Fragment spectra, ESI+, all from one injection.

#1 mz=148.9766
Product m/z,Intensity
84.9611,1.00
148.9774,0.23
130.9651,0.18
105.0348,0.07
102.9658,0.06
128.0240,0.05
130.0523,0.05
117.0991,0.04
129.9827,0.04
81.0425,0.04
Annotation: Likely inorganic or metal-containing ion. RT 0.7 min.

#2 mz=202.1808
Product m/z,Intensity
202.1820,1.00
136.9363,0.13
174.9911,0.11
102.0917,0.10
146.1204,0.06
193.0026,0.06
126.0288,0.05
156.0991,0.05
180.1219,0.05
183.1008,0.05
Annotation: Tentative composition C11H24NO2+. This scan alone may not settle the call. RT 0.6 min.

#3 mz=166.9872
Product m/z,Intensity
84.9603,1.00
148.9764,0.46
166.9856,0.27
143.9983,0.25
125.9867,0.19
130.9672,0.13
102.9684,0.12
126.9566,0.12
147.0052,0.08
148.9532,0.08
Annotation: Likely inorganic or metal-containing ion. RT 0.8 min.

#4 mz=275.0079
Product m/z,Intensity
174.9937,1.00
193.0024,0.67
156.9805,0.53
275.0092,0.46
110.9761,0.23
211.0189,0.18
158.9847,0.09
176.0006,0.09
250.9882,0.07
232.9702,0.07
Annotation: Likely metal adduct ion. This scan alone may not settle the call. RT 0.5 min.

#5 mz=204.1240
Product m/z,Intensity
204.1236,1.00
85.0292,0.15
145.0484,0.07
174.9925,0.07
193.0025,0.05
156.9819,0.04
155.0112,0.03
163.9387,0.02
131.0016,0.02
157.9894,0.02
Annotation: Tentative composition C9H18NO4+. RT 0.4 min.

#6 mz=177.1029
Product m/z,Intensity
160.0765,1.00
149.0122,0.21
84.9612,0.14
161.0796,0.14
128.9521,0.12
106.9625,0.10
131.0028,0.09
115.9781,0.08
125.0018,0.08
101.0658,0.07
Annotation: Tentative composition C10H13N2O+. RT 0.9 min.
Peaks:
160.0765 C10H10NO+ (loss of NH3)

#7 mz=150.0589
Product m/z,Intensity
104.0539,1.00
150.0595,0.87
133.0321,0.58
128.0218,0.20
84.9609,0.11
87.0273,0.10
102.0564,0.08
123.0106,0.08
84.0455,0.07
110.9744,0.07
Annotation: Ion C5H12NO2S+, likely [M+H]+ of C5H11NO2S; structure open. This scan alone may not settle the call. RT 0.4 min.
Peaks:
150.0595 C5H12NO2S+ precursor
133.0321 C5H9O2S+ (loss of NH3)
104.0539 C4H10NS+ (loss of CH2O2)
102.0564 C4H8NO2+ (loss of CH4S)
87.0273 C4H7S+ (loss of CH5NO2)
84.0455 C4H6NO+ (loss of CH6OS)
Structure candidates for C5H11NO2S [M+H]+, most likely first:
Methionine, CSCCC(N)C(=O)O (0.32)
something else (0.68)

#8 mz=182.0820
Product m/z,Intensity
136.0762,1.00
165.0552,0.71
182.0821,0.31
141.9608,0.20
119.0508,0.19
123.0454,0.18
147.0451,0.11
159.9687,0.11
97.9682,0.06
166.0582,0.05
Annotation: C9H11NO3, seen as [M+H]+; assigned to Tyrosine, NC(Cc1ccc(O)cc1)C(=O)O. Class: Carboxylic acids and derivatives. This scan alone may not settle the call. RT 0.5 min.
Peaks:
182.0821 C9H12NO3+ precursor
165.0552 C9H9O3+ (loss of NH3)
147.0451 C9H7O2+ (loss of H2O + NH3)
136.0762 C8H10NO+ tyrosine immonium
123.0454 C7H7O2+ (loss of C2H5NO)
Structure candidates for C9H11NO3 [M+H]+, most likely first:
Tyrosine, NC(Cc1ccc(O)cc1)C(=O)O (0.91)
something else (0.09)

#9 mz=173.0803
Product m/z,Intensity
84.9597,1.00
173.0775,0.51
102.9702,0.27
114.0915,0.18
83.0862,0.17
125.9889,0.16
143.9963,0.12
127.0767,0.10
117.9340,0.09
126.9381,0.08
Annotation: Likely inorganic or metal-containing ion. This scan alone may not settle the call. RT 1.0 min.

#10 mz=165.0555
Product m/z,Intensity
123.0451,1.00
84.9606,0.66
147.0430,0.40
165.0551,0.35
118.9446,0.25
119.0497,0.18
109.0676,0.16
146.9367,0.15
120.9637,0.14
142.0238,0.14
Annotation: Ion formula C9H9O3+; adduct and structure open. This scan alone may not settle the call. RT 0.5 min.

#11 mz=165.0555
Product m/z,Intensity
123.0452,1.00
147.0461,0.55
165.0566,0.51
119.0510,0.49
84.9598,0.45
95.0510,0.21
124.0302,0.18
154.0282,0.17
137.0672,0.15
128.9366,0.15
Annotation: Tentative composition C9H9O3+. RT 0.6 min.

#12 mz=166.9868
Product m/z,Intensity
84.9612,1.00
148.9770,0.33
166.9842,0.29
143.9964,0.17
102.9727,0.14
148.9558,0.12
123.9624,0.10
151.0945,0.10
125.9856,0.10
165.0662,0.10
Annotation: Likely inorganic or metal-containing ion. RT 0.9 min.

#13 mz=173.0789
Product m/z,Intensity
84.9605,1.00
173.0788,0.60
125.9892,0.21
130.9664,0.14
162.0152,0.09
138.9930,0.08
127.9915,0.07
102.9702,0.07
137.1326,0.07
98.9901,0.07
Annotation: Likely inorganic or metal-containing ion. This scan alone may not settle the call. RT 1.0 min.

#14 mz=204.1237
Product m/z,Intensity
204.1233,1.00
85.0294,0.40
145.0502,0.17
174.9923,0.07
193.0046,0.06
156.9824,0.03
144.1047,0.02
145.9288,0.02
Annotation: Ion formula C9H18NO4+; adduct and structure open. This scan alone may not settle the call. RT 0.4 min.
Peaks:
204.1233 C9H18NO4+ precursor
145.0502 C6H9O4+ (loss of C3H9N)
85.0294 C4H5O2+ (loss of C5H13NO2)

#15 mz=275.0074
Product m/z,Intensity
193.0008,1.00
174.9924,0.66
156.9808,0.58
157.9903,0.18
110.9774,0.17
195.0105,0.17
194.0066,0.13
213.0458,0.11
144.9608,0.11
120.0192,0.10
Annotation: Likely metal adduct ion. This scan alone may not settle the call. RT 0.6 min.

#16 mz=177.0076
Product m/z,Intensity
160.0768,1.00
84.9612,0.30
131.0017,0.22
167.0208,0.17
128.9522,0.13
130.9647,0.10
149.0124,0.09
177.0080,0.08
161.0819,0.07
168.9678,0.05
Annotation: Reads as iron adduct ion (FeC5H10N2Na+). RT 0.9 min.

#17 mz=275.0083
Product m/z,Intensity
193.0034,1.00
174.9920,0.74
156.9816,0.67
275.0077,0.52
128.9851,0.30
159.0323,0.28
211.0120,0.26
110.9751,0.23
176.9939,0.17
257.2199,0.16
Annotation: Likely metal adduct ion. This scan alone may not settle the call. RT 0.5 min.

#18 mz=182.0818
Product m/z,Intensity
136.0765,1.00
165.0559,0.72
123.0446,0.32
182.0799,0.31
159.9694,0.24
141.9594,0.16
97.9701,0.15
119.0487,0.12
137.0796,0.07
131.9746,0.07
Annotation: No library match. Formula candidates: C9H12NO3+ (38% of fragment height). The first would be C9H11NO3 as [M+H]+. Under C9H12NO3+: main product ions: 165.0559 C9H9O3+, 136.0765 C8H10NO+, 123.0446 C7H7O2+. Losses from the precursor: NH3 to 165.0559, CH2O2 to 136.0765. RT 0.4 min.

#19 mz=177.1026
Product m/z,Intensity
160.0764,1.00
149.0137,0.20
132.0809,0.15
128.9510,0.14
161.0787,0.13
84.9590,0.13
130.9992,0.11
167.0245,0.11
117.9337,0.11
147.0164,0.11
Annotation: Ion C10H13N2O+, likely [M+H]+ of C10H12N2O; structure open. RT 0.9 min.
Peaks:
160.0764 C10H10NO+ (loss of NH3)
132.0809 C9H10N+ (loss of CH3NO)

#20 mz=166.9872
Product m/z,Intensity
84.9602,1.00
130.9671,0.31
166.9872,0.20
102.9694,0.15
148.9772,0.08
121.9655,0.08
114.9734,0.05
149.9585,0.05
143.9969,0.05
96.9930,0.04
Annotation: Likely inorganic or metal-containing ion. RT 0.9 min.

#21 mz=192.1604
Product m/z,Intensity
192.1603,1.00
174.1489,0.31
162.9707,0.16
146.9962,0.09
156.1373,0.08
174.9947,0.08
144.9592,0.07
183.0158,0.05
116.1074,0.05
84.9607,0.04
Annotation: Tentative composition C9H22NO3+. RT 0.4 min.

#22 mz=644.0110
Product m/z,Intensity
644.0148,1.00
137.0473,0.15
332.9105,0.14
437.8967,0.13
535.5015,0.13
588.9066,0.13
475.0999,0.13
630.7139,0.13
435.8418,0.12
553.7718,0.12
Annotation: Likely inorganic or metal-containing ion. RT 0.9 min.

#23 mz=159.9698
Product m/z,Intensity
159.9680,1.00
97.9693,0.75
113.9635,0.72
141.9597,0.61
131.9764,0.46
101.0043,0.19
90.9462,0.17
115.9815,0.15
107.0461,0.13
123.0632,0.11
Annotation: Likely inorganic or metal-containing ion. RT 0.6 min.

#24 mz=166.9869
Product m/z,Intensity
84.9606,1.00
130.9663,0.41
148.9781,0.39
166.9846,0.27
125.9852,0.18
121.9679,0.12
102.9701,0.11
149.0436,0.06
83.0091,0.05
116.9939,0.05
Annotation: Likely inorganic or metal-containing ion. RT 1.0 min.

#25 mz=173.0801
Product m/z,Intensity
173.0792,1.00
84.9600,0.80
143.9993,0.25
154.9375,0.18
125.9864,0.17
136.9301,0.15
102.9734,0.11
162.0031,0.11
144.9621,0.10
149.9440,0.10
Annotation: Likely inorganic or metal-containing ion. This scan alone may not settle the call. RT 1.0 min.

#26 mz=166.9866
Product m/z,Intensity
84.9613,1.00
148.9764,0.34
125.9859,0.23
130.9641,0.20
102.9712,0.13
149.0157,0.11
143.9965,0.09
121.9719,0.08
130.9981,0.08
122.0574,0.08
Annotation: Likely inorganic or metal-containing ion. RT 0.8 min.

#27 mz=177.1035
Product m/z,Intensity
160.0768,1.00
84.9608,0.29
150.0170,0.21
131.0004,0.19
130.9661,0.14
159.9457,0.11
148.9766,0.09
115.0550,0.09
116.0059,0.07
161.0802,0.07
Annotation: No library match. No formula scored well. Losses from the precursor: NH3 to 160.0768. By mass alone: 115.0550 C9H7+. RT 0.9 min.

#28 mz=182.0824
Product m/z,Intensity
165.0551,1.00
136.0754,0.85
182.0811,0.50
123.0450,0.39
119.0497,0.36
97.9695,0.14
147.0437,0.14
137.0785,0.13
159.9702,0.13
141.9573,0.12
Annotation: Tentative composition C9H12NO3+. This scan alone may not settle the call. RT 0.4 min.
Peaks:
182.0811 C9H12NO3+ precursor
165.0551 C9H9O3+ (loss of NH3)
123.0450 C7H7O2+ (loss of C2H5NO)
119.0497 C8H7O+ (loss of CH5NO2)

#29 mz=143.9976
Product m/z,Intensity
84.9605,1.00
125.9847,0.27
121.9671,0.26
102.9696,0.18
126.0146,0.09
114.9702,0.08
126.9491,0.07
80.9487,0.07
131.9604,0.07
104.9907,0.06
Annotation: Likely inorganic or metal-containing ion. RT 1.0 min.

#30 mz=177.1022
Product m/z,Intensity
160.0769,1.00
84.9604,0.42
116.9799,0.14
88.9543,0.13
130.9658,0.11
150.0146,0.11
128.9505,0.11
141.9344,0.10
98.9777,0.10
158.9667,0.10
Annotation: Ion C10H13N2O+, likely [M+H]+ of C10H12N2O; structure open. RT 0.8 min.

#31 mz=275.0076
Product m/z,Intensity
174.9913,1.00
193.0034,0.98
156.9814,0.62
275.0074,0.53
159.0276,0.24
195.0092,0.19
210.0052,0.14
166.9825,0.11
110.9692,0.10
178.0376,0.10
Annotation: Likely metal adduct ion. This scan alone may not settle the call. RT 0.5 min.

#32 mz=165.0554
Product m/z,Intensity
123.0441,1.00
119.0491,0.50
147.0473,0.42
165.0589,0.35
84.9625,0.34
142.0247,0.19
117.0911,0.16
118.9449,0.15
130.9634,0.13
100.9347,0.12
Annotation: Tentative composition C9H9O3+. RT 0.5 min.

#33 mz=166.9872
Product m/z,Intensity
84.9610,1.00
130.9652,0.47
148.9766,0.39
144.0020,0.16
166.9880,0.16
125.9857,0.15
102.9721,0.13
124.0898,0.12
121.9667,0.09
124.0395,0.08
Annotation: Likely inorganic or metal-containing ion. RT 0.8 min.

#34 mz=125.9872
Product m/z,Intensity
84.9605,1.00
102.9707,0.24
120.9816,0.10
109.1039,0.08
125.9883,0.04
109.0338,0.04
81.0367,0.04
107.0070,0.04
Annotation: Reads as calcium adduct ion (CaC3H4NO2+). RT 0.5 min.

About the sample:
Organism or sample type: Mus musculus
MS platform: maXis 4G
Preparation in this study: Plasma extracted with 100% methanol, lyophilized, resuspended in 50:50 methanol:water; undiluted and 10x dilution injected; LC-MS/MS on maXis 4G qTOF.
Extract: methanol
Material: peripheral blood plasma
Dose: undiluted
Setting: germ-free
Title: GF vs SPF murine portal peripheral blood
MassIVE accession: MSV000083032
